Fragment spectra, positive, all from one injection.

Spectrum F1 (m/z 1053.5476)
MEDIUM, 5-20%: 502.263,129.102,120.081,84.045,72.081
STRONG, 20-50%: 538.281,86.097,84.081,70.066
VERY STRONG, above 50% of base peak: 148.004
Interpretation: Fragments with one fitting formula: 129.102 C6H13N2O+, 120.081 C8H10N+, 86.097 C5H12N+, 84.081 C5H10N+, 84.045 C4H6NO+, 72.081 C4H10N+, 70.066 C4H8N+. Often a marker: 86.097 (leucine or isoleucine immonium), 84.081 (lysine or pipecolate immonium), 70.066 (proline immonium); isomers are possible. Formula: undetermined. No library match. RT = 234 s

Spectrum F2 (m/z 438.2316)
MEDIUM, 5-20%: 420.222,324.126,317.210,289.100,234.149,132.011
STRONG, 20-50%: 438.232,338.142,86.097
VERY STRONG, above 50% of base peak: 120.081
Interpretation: Best ion formula, uncertain: C23H36NO5S+. This ion alone may not settle the call. Estimated probability 0.77. RT = 238 s.
Peak assignments: 86.097 = C5H12N+; 120.081 = C8H10N+; 132.011 = C4H6NO2S+; 234.149 = C14H20NO2+; 317.210 = C20H29O3+ (C3H7NO2S lost); 324.126 = C16H22NO4S+ (C7H14O lost); 338.142 = C17H24NO4S+ (C6H12O lost); 420.222 = C23H34NO4S+ (H2O lost); 438.232 = C23H36NO5S+ precursor

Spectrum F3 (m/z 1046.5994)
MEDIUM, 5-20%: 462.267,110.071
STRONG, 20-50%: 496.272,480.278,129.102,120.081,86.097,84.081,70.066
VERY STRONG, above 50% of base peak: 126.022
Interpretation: Fragments with one fitting formula: 129.102 C6H13N2O+, 120.081 C8H10N+, 110.071 C5H8N3+, 86.097 C5H12N+, 84.081 C5H10N+, 70.066 C4H8N+. Often a marker: 120.081 (phenylalanine immonium), 110.071 (histidine immonium), 86.097 (leucine or isoleucine immonium); isomers are possible. Formula: undetermined. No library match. RT = 235 s

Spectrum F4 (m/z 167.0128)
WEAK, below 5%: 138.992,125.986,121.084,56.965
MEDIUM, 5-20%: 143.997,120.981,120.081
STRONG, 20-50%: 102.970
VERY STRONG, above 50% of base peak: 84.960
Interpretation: Probably not a sample metabolite as such: calcium adduct ion, CaC5H7N2O2+. Estimated probability 0.86. RT = 236 s

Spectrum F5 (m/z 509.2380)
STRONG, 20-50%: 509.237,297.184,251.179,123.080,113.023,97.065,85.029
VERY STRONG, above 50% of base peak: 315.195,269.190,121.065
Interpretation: Likely formula C26H36O10 ([M+H]+, ion C26H37O10+). Estimated probability 0.84. RT = 236 s.
Peak assignments: 85.029 = C4H5O2+; 97.065 = C6H9O+; 113.023 = C5H5O3+; 121.065 = C8H9O+; 123.080 = C8H11O+; 251.179 = C19H23+; 269.190 = C19H25O+; 297.184 = C20H25O2+; 315.195 = C20H27O3+ (C6H10O7 lost); 509.237 = C26H37O10+ precursor

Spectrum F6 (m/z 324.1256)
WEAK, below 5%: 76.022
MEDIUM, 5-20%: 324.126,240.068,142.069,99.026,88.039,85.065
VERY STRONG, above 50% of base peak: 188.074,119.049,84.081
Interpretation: Tentative formulas, best first: C16H22NO4S+ (score 0.86, explains 90%). If C16H22NO4S+: assigned ions: 240.068 C11H14NO3S+, 188.074 C8H14NO2S+, 142.069 C7H12NS+, 119.049 C8H7O+, 99.026 C5H7S+, 88.039 C3H6NO2+, 85.065 C5H9O+, 84.081 C5H10N+. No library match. RT = 238 s

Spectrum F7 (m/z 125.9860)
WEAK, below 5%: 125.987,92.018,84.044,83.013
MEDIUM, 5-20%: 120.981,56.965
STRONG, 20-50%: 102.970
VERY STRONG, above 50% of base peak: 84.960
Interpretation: Probably not a sample metabolite as such: calcium adduct ion, CaC3H4NO2+. Estimated probability 0.65. RT = 237 s

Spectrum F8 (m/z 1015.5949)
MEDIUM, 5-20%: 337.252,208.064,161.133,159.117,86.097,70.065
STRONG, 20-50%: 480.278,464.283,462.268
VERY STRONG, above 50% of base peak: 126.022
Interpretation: Fragments with one fitting formula: 161.133 C12H17+, 159.117 C12H15+, 86.097 C5H12N+, 70.065 C4H8N+. Formula: undetermined. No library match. RT = 235 s
